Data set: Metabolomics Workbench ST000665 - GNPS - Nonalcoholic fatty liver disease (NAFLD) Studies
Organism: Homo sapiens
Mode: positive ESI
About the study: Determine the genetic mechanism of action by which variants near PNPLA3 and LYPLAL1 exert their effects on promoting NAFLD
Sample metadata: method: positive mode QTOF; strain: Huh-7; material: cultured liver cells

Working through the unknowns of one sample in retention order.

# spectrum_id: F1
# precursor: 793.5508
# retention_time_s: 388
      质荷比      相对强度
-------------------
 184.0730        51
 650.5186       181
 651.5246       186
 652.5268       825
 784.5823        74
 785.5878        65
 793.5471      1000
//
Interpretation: Tentative composition C44H78N2O8P+.

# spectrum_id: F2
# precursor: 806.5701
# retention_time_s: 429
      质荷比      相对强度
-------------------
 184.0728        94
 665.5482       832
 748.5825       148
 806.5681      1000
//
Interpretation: Ion formula C46H81NO8P+; adduct and structure open.

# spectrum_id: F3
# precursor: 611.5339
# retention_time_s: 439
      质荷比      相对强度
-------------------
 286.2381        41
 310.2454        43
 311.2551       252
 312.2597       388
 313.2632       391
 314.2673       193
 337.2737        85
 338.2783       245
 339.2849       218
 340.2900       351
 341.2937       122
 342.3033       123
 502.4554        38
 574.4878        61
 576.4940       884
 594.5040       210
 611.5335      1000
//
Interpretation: Tentative composition C36H71N2O5+. Another ion of the same compound would help confirm this.

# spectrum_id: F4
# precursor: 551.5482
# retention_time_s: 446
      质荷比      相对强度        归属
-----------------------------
 267.2802        26 C17H35N2+
 268.2640        99 C17H34NO+
 281.2950        60 C18H37N2+
 282.2799       193 C18H36NO+
 285.2901        37 C17H37N2O+
 295.3121        61 C19H39N2+
 296.2939       209 C19H38NO+
 299.3060        70 C18H39N2O+
 309.3286        43 C20H41N2+
 310.3117       112 C20H40NO+
 313.3225        62 C19H41N2O+
 327.3381        34 C20H43N2O+
 533.5386        13 C35H69N2O+ loss of H2O
 551.5499      1000 C35H71N2O2+ (precursor)
//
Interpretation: Tentatively N-[2-(hexadecanoylamino)ethyl]heptadecanamide, CCCCCCCCCCCCCCCCC(=O)NCCNC(=O)CCCCCCCCCCCCCCC or a related isomer (C35H70N2O2, [M+H]+). Class: Fatty Acyls. (p = 0.57).
Candidates for C35H70N2O2 [M+H]+, with the chance of each: N-[2-(hexadecanoylamino)ethyl]heptadecanamide, CCCCCCCCCCCCCCCCC(=O)NCCNC(=O)CCCCCCCCCCCCCCC: 0.57 | N-[3-(hexadecanoylamino)propyl]hexadecanamide, CCCCCCCCCCCCCCCC(=O)NCCCNC(=O)CCCCCCCCCCCCCCC: 0.08 | none of these: 0.35

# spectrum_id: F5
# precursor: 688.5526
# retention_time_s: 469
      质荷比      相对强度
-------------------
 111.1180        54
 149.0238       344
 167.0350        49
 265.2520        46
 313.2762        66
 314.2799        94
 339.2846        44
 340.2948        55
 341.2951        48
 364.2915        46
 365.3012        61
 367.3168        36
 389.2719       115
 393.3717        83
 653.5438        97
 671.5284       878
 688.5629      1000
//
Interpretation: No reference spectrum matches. No formula scored well. Losses from the precursor: NH3 to 671.5284. Small ions: 111.1180 C8H15+.

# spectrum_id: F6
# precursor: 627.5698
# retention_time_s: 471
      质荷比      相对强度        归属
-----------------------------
 325.2746        78 C20H37O3+
 326.2799       205
 327.2824       218 C22H35N2+
 328.2874       112 C19H38NO3+
 339.2901       103 C21H39O3+
 340.2941       202
 341.2961       234 C23H37N2+
 342.2993       118 C20H40NO3+
 591.5283        47
 592.5297      1000 C37H70NO4+ loss of H2O + NH3
 610.5366       110
 627.5645       705 C37H75N2O5+ (precursor)
//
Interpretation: Tentative composition C37H75N2O5+. Another ion of the same compound would help confirm this. (p = 0.63)

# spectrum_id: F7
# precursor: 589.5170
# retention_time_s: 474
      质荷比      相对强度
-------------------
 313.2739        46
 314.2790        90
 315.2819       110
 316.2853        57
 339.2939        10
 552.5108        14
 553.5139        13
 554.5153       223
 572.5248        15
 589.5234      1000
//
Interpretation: Tentative composition C38H69O4+. Another ion of the same compound would help confirm this.

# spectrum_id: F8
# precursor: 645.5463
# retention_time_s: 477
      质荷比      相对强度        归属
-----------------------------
 260.2393        30
 261.2439        27 C15H33O3+
 271.2478        10
 278.2503        10
 279.2495         9
 289.2533        29 C20H33O+
 311.2632        26
 313.2784        51
 315.2670         9 C22H35O+
 317.2834        15 C22H37O+
 339.2912        91 C21H39O3+
 363.2902        35 C23H39O3+
 365.3068        13 C23H41O3+
 391.3198        22 C25H43O3+
 547.4756        11 C35H63O4+ loss of C6H10O
 553.5006        28 C38H65O2+ loss of C3H8O3
 571.5015        10
 577.5236        41 C37H69O4+ loss of C4H4O
 609.5840        18
 627.5322       115 C41H71O4+ loss of H2O
 627.5880       177
 645.5450      1000 C41H73O5+ (precursor)
//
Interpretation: Ion formula C41H73O5+; adduct and structure open. Class: Glycerolipids. (p = 0.97)

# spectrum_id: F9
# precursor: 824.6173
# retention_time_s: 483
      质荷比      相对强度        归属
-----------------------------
 184.0727       245 C5H15NO4P+
 278.2833        71 C19H36N+
 395.3540        53 C25H47O3+
 644.6326       122 C43H82NO2+
 683.5958      1000 C45H79O4+
 806.6838       254
//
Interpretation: Tentative composition C47H87NO8P+. (p = 0.62)

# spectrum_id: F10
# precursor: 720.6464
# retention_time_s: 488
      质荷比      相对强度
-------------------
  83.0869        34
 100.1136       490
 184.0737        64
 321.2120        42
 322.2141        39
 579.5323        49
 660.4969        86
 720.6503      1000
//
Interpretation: Tentative composition C45H86NO5+. A better scan would help confirm this.

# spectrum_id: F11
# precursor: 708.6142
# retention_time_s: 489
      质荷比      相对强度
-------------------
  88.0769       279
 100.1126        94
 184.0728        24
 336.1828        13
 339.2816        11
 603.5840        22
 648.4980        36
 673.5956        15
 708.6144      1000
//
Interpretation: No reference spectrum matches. No formula scored well. Small ions: 100.1126 C6H14N+, 88.0769 C4H10NO+.

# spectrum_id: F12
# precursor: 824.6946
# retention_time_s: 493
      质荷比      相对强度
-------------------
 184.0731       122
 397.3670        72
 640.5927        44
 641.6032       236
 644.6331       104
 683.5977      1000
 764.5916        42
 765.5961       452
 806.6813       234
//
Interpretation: Tentative composition C49H94NO8+. A better scan would help confirm this.

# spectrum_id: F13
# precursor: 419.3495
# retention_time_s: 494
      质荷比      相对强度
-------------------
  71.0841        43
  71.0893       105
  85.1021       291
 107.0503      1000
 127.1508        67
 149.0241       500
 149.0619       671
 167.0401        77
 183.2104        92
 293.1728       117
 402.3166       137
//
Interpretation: Ion formula C27H47O3+; adduct and structure open. May be an in-source fragment.

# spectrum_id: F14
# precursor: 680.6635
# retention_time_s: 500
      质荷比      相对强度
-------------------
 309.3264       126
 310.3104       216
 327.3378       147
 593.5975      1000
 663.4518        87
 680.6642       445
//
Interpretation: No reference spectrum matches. Candidate ion formulas, none certain: C42H86N3O3+ 0.23.

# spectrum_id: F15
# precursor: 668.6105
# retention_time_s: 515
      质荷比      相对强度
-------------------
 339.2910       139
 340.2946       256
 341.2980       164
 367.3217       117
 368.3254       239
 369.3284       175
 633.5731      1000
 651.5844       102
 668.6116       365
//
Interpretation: Ion formula C41H80NO5+; adduct and structure open. Class: Glycerolipids. What was isolated is the M+2 isotope of that ion. (p = 0.96)
